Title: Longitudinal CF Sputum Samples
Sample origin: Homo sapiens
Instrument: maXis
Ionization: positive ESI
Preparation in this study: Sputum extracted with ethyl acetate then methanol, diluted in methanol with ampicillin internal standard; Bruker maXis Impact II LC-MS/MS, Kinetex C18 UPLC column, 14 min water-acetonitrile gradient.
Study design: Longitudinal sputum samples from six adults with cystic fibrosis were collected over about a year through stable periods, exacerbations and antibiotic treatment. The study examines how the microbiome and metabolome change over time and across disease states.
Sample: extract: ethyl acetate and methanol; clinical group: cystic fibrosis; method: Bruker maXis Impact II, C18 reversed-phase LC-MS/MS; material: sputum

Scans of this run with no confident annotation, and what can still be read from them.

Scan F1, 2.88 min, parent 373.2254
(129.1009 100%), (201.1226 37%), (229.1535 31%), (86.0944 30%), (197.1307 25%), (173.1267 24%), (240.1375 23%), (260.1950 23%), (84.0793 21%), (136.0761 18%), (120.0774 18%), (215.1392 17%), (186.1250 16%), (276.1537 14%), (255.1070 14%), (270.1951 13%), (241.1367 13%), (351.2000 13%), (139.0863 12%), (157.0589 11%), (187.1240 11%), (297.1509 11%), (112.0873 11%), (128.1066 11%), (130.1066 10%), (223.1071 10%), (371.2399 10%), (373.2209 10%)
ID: Low-mass fragments fit 128.1066 C7H14NO+.

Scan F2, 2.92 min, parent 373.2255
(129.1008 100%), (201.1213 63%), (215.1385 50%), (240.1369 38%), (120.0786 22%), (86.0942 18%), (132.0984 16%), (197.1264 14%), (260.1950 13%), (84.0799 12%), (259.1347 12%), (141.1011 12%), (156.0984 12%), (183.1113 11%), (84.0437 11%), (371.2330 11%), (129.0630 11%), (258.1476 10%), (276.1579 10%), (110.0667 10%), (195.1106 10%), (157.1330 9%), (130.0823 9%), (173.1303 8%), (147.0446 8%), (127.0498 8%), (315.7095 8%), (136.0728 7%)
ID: Low-mass fragments fit 157.1330 C8H17N2O+, 141.1011 C7H13N2O+, 127.0498 C5H7N2O2+, 84.0799 C5H10N+, 84.0437 C4H6NO+.

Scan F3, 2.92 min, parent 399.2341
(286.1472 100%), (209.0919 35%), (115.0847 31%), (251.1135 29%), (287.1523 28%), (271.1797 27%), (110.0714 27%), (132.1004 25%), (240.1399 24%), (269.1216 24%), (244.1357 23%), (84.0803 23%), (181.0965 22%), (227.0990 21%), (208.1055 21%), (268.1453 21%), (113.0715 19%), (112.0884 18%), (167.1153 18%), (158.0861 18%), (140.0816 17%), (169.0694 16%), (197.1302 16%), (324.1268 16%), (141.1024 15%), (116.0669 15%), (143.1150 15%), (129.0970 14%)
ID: Ion formula probably C17H31N6O5+. A better scan would help confirm this.

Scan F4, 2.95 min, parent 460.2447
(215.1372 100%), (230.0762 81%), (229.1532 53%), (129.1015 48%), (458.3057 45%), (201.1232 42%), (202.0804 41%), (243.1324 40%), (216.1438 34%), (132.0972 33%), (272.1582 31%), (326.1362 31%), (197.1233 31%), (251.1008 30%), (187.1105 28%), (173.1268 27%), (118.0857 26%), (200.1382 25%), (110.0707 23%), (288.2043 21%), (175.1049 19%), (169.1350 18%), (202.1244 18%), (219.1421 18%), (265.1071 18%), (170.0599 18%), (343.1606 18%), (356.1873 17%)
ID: Low-mass fragments fit 129.1015 C6H13N2O+, 118.0857 C5H12NO2+, 110.0707 C5H8N3+. Commonly read as 110.0707 (histidine immonium), though other structures fit.

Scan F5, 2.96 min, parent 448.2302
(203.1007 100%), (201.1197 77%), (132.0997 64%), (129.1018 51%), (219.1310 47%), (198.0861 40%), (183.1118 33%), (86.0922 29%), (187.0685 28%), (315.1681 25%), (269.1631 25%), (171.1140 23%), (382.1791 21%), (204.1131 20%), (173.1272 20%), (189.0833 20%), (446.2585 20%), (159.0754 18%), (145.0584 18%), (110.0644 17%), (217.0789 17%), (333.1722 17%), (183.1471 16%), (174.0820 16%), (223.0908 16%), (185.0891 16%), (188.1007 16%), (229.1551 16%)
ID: Low-mass fragments fit 173.1272 C8H17N2O2+, 159.0754 C6H11N2O3+, 129.1018 C6H13N2O+.

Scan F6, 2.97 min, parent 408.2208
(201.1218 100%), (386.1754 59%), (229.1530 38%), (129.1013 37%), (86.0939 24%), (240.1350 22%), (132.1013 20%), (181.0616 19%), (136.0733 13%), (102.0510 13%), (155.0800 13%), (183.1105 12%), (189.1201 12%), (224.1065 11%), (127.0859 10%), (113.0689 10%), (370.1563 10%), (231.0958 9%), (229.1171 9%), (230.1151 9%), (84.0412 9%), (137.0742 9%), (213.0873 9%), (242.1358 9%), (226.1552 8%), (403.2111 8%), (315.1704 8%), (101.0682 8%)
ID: Low-mass fragments fit 132.1013 C6H14NO2+, 129.1013 C6H13N2O+, 127.0859 C6H11N2O+.

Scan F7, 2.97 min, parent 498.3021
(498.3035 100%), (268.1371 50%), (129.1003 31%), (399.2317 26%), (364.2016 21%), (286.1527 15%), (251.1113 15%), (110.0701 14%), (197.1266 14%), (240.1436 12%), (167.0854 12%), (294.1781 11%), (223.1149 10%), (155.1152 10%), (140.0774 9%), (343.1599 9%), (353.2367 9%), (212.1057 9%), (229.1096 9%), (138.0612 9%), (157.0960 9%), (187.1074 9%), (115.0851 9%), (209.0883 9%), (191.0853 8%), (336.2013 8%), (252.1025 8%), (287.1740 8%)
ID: Low-mass fragments fit 157.0960 C7H13N2O2+, 110.0701 C5H8N3+. Commonly read as 110.0701 (histidine immonium), though other structures fit.

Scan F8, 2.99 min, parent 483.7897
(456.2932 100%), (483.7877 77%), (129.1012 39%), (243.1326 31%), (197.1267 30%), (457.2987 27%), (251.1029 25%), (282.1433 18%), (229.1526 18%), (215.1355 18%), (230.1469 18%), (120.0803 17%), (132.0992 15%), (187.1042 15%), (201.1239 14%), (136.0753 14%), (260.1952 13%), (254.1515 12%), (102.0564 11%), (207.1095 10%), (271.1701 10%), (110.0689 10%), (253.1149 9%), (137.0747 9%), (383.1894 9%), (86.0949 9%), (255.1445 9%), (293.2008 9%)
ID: Low-mass fragments fit 136.0753 C8H10NO+, 129.1012 C6H13N2O+, 120.0803 C8H10N+. Commonly read as 120.0803 (phenylalanine immonium), though other structures fit.

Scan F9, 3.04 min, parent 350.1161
(106.0636 100%) (C7H8N+), (120.0781 48%), (110.0692 45%), (160.0447 32%), (118.0632 31%), (114.0355 27%) (C5H8NS+), (114.0025 17%), (137.0708 16%) (C7H9N2O+), (79.0517 15%), (192.0506 15%), (146.0582 13%) (C9H8NO+), (84.0781 13%), (136.0751 12%) (C8H10NO+), (227.1104 12%), (148.0849 12%), (207.1129 12%), (166.0615 11%) (C9H10O3+•), (193.0576 11%), (211.1541 11%), (101.0696 11%) (C4H9N2O+), (137.0454 10%), (102.0514 10%), (144.0836 9%) (C7H14NS+), (197.0224 9%), (132.0823 9%) (C6H14NS+), (129.1014 9%) (C6H13N2O+), (254.1593 9%), (84.0438 8%) (C4H6NO+)
ID: Tentatively Ampicillin, CC1(C)SC2C(NC(=O)C(N)c3ccccc3)C(=O)N2C1C(=O)O or a related isomer (C16H19N3O4S, [M+H]+). Class: Lactams.
Possible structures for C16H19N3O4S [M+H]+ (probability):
  Ampicillin, CC1(C)SC2C(NC(=O)C(N)c3ccccc3)C(=O)N2C1C(=O)O (58%)
  something else (42%)

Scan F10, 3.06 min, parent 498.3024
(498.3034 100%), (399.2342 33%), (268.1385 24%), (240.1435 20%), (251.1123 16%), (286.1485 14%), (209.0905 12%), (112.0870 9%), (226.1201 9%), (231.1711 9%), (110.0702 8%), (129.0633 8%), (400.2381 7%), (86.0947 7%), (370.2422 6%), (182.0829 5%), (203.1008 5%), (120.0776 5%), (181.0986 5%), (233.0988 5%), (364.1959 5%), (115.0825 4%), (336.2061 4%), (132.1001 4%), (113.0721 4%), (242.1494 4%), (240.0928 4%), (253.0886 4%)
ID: Low-mass fragments fit 110.0702 C5H8N3+. Commonly read as 110.0702 (histidine immonium), though other structures fit.

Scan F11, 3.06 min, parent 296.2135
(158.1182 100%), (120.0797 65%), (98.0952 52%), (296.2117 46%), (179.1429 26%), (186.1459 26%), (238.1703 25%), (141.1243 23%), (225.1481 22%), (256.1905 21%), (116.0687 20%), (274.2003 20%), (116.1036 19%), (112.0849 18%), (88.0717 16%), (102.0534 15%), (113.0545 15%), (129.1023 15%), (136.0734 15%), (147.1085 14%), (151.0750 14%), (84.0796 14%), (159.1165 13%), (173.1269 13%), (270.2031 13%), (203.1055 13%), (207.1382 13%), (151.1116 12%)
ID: Low-mass fragments fit 120.0797 C8H10N+, 98.0952 C6H12N+, 84.0796 C5H10N+. Commonly read as 120.0797 (phenylalanine immonium), though other structures fit.

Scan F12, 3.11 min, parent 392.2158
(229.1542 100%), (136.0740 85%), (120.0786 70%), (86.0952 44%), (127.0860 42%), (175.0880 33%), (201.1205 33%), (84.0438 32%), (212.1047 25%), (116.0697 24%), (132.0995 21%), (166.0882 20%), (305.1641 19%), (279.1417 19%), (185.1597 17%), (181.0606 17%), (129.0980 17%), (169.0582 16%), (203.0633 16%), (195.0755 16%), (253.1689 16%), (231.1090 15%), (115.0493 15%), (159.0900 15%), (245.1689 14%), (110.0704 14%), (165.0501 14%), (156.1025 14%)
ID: Ion formula probably C20H30N3O5+. A better scan would help confirm this.

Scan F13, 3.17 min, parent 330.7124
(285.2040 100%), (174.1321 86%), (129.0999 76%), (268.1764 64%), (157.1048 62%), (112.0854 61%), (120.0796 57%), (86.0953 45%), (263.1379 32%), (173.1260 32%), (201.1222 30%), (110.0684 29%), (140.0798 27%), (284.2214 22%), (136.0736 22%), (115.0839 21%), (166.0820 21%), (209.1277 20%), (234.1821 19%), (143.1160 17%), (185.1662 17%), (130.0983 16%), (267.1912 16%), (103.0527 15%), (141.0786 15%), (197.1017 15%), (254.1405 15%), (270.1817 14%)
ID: Low-mass fragments fit 120.0796 C8H10N+, 86.0953 C5H12N+. Commonly read as 120.0796 (phenylalanine immonium), 86.0953 (leucine or isoleucine immonium), though other structures fit.

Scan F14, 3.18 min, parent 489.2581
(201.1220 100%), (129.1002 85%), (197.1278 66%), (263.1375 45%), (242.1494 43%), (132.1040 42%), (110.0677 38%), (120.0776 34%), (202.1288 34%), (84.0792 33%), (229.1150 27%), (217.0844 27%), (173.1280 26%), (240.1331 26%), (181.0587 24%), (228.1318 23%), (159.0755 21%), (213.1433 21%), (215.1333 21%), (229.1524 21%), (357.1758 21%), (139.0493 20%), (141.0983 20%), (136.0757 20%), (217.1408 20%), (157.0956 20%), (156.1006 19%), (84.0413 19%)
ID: Low-mass fragments fit 159.0755 C6H11N2O3+, 156.1006 C8H14NO2+, 139.0493 C6H7N2O2+.

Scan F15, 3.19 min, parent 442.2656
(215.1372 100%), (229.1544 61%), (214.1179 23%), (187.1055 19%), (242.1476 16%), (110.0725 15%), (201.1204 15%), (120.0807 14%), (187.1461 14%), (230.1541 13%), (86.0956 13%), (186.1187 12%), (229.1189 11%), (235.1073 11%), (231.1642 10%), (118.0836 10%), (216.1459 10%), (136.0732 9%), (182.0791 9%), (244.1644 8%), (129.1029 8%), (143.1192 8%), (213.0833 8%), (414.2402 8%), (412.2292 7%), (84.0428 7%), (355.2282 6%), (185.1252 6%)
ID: Low-mass fragments fit 86.0956 C5H12N+.

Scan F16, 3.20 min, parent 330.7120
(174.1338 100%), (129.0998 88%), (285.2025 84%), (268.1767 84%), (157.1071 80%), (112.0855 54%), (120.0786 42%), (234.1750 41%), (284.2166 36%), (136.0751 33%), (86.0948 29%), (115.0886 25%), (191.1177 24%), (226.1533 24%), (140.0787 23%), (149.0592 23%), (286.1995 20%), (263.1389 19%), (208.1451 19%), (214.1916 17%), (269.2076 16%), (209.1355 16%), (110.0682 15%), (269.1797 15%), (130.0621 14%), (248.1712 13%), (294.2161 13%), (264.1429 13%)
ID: Low-mass fragments fit 112.0855 C5H10N3+.

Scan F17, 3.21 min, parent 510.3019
(110.0696 100%) (C5H8N3+), (223.1537 84%) (C11H19N4O+), (251.1506 55%) (C14H21NO3+•), (178.1334 33%) (C10H16N3+), (242.1506 25%), (510.3017 22%) (precursor), (215.1369 22%) (C10H19N2O3+), (361.1947 19%) (C17H25N6O3+), (169.1313 16%), (197.1257 16%) (C8H15N5O+•), (166.0579 15%), (224.1581 14%), (201.1215 14%) (C9H17N2O3+), (136.0753 13%) (C8H10NO+), (344.1717 13%) (C19H24N2O4+•), (252.1532 13%), (83.0600 12%) (C4H7N2+), (129.1025 12%), (120.0777 11%), (229.1534 10%) (C11H21N2O3+), (397.2114 10%), (362.1817 10%), (217.0901 9%), (327.1409 9%), (247.1377 8%) (C9H19N4O4+), (213.0853 8%) (C9H13N2O4+), (116.0673 8%), (141.1018 8%) (C7H13N2O+)
ID: C23H40N7O6+; most likely C23H39N7O6 as [M+H]+. No structure assigned.

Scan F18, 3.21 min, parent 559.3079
(201.1215 100%) (C9H17N2O3+), (197.1286 42%), (229.1180 40%) (C11H13N6+), (357.1787 29%), (102.0535 20%) (C4H8NO2+), (136.0733 17%) (C6H8N4+•), (215.1373 17%) (C10H19N2O3+), (129.1012 15%) (C6H13N2O+), (213.0862 15%), (200.1376 14%) (C9H18N3O2+), (120.0785 13%), (217.0769 13%), (185.0886 13%) (C6H11N5O2+•), (155.0790 13%) (C5H9N5O+•), (315.1689 12%), (424.2194 12%) (C22H28N6O3+•), (356.1218 11%), (255.1429 11%), (173.1314 11%) (C13H17+), (301.1532 10%) (C17H21N2O3+), (86.0943 9%), (242.1509 9%), (280.1686 9%) (C19H22NO+), (358.1751 9%), (327.1606 9%) (C9H23N6O7+), (167.0873 9%), (200.0977 9%), (101.0707 9%) (C4H9N2O+)
ID: Ion formula probably C24H43N6O9+. A better scan would help confirm this.

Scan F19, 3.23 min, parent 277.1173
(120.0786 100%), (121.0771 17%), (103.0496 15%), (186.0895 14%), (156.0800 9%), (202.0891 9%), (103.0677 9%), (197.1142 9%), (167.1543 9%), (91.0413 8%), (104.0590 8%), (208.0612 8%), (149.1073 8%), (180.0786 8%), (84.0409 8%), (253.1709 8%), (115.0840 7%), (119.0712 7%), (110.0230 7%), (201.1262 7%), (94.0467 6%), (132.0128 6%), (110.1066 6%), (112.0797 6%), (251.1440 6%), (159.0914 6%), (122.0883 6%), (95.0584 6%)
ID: The ion is C14H17N2O4+. A better scan would help confirm this.
